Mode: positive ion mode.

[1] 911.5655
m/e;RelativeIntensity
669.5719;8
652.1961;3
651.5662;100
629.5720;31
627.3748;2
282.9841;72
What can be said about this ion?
C47H85NaO13P+; most likely C47H85O13P as [M+Na]+. No structure assigned. This scan alone may not settle the call. Eluted at 18.0 min.

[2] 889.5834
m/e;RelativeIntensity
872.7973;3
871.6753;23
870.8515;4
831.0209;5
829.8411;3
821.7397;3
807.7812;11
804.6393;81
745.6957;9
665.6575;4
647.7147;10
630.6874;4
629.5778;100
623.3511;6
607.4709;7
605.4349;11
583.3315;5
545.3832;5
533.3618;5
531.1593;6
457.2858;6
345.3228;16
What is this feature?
Tentative composition C47H86O13P+. This scan alone may not settle the call. Eluted at 18.0 min.

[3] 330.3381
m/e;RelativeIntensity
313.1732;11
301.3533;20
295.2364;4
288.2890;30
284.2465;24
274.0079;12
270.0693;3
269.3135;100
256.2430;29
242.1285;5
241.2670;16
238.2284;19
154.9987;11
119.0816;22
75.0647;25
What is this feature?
Tentative composition C20H44NO2+. Much of the strong signal is not assigned to this ion. Eluted at 18.0 min.

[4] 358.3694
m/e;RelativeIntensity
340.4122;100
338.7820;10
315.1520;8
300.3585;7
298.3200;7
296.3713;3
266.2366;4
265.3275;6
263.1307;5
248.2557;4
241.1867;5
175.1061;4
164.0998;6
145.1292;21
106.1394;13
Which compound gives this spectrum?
Tentative composition C22H48NO2+. Much of the strong signal is not assigned to this ion. Eluted at 18.0 min.

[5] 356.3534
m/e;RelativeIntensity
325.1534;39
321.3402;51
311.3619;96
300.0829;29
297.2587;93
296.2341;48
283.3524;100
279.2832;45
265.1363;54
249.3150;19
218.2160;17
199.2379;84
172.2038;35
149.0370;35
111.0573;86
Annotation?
Tentative composition C22H46NO2+. Much of the strong signal is not assigned to this ion. Eluted at 18.1 min.

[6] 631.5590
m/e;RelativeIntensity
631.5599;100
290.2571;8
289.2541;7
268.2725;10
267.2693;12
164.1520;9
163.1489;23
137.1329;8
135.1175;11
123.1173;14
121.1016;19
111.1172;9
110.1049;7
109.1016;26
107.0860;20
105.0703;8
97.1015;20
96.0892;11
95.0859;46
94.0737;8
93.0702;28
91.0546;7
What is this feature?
Fragments with one fitting formula: 163.1489 C12H19+, 123.1173 C9H15+, 121.1016 C9H13+, 109.1016 C8H13+, 107.0860 C8H11+, 97.1015 C7H13+, 95.0859 C7H11+, 93.0702 C7H9+. Candidate ion formulas, none certain: C43H71N2O+ (score 0.10, explains 76%). Eluted at 18.1 min.

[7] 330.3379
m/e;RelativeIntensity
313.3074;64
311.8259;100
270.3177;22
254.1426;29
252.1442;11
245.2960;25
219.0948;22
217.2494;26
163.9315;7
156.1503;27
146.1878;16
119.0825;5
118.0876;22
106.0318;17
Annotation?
Precursor loses C2H4O2 to 270.3177. Ion formula C20H44NO2+; adduct and structure open. Much of the strong signal is not assigned to this ion. Eluted at 18.1 min.

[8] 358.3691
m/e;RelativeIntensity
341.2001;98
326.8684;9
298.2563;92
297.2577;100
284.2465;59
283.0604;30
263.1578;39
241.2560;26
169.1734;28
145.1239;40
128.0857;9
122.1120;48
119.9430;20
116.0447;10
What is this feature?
Tentative composition C22H48NO2+. Eluted at 18.1 min.

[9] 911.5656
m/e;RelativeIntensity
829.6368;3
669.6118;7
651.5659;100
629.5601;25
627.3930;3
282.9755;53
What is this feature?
A weak lead: PI 38:3, C47H85O13P, [M+Na]+. This scan alone may not settle the call. Eluted at 18.3 min.

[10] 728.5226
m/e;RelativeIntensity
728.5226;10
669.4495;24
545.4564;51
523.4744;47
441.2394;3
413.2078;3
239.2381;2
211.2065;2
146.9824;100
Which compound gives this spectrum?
Precursor loses C3H9N to 669.4495. C38H76NNaO8P+; most likely C38H76NO8P as [M+Na]+. No structure assigned. Eluted at 18.3 min.

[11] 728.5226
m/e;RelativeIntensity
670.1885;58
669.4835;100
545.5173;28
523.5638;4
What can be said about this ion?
Main product ions: 669.4835 C36H71NaO7P+, 545.5173 C33H69O5+. Tentative composition C38H76NNaO8P+. Class: Glycerophospholipids. Eluted at 18.3 min.

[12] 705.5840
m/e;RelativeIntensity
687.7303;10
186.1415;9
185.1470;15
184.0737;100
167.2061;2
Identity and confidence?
Candidate ion formulas, none certain: C47H77O4+ (score 0.27, explains 60%). Eluted at 18.4 min.

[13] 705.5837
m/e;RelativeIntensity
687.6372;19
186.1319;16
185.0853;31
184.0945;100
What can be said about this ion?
Tentative composition C47H77O4+. This scan alone may not settle the call. Much of the strong signal is not assigned to this ion. Eluted at 18.6 min.

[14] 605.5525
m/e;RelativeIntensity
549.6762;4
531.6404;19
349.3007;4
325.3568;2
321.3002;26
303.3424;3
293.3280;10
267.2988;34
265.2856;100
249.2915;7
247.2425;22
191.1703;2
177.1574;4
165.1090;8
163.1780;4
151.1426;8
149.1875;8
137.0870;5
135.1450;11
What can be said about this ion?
Tentative composition C39H73O4+. Much of the strong signal is not assigned to this ion. Eluted at 18.7 min.

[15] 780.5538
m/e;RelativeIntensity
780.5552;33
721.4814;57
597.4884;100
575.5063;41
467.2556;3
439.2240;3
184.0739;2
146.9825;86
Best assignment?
Precursor loses C3H9N to 721.4814. C42H80NNaO8P+; most likely C42H80NO8P as [M+Na]+. No structure assigned. Class: Glycerophospholipids. Eluted at 18.8 min.

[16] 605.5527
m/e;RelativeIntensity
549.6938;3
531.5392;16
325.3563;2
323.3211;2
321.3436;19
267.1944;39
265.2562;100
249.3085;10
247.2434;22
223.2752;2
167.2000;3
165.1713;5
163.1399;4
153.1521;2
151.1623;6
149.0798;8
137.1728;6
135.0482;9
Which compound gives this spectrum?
Tentative composition C39H73O4+. Much of the strong signal is not assigned to this ion. Eluted at 18.9 min.

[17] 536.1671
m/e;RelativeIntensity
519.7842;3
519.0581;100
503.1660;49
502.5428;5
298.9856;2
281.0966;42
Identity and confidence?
Likely siloxane background ion. This scan alone may not settle the call. Eluted at 18.9 min.

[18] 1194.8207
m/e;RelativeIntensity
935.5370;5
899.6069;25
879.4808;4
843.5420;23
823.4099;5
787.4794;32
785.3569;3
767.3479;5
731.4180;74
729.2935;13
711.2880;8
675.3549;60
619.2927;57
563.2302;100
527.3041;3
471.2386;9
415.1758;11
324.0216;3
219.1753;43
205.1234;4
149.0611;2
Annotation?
Main product ions: 731.4180 C44H59O9+, 675.3549 C40H51O9+. Tentative composition C73H112NO12+. Eluted at 18.9 min.

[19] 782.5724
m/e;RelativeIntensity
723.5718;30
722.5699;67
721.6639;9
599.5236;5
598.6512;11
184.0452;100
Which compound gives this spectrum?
Ion formula C44H81NO8P+; adduct and structure open. Eluted at 19.0 min.

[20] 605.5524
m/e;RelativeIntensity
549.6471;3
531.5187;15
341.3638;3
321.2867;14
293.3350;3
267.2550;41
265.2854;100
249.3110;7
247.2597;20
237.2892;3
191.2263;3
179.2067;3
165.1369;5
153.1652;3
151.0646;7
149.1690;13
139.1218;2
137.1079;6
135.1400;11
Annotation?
Tentative composition C39H73O4+. This scan alone may not settle the call. Much of the strong signal is not assigned to this ion. Eluted at 19.0 min.

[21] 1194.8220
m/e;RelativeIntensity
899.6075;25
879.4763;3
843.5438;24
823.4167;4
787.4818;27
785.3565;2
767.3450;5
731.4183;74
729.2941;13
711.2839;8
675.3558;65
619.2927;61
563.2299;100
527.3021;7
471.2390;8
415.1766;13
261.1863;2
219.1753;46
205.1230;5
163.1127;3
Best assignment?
Fragment formulas: 787.4818 C48H67O9+, 731.4183 C44H59O9+, 675.3558 C40H51O9+, 219.1753 C15H23O+. Tentative composition C73H112NO12+. Eluted at 19.0 min.

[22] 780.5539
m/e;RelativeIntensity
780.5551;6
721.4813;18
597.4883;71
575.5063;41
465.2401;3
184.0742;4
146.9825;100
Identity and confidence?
Precursor loses C3H9N to 721.4813. Peaks explained: 721.4813 C39H71NaO8P+, 575.5063 C37H67O4+, 146.9825 C2H5NaO4P+. C42H80NNaO8P+; most likely C42H80NO8P as [M+Na]+. No structure assigned. Class: Glycerophospholipids. Eluted at 19.1 min.

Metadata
Sample origin: Homo sapiens
MS platform: LTQ Orbitrap Velos
Time: 48 h
Strain: HEK293T
Material: cells
Treatment: viral protein NSP13 plasmid
Project: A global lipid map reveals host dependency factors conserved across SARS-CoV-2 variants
